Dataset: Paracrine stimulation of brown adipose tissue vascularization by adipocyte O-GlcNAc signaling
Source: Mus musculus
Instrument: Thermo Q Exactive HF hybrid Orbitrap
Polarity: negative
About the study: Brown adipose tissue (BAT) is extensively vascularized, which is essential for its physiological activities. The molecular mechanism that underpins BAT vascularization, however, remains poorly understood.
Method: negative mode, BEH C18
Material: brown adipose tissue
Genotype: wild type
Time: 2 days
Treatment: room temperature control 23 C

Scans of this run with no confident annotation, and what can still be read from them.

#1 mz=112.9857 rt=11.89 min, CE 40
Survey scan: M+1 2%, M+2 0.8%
53.0395 10 | 68.9956 100 (CF3- (CO2 lost)) | 78.0588 10 | 84.9905 11 (CF3O- (CO lost))
-> C2F3O2-; most likely C2HF3O2 as [M-H]-. No structure assigned. Class: Carboxylic acids and derivatives. This scan alone may not settle the call. (p = 0.92).
Structure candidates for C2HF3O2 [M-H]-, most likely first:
- Trifluoroacetic acid, O=C(O)C(F)(F)F (47%)
- 2,2-difluoro-2-hydroxyacetyl fluoride, O=C(F)C(O)(F)F (10%)
- 3,3,4-trifluorodioxetane, FC1OOC1(F)F (4%)
- not listed (39%)

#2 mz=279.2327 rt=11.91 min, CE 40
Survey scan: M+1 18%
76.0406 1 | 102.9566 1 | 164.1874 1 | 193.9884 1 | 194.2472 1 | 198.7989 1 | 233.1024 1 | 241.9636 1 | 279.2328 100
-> Tentative composition C18H31O2-. May be an in-source fragment.

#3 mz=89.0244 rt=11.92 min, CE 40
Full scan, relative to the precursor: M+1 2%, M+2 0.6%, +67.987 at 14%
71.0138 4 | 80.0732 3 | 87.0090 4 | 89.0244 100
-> C3H5O3-; most likely C3H6O3 as [M-H]-. No structure assigned.
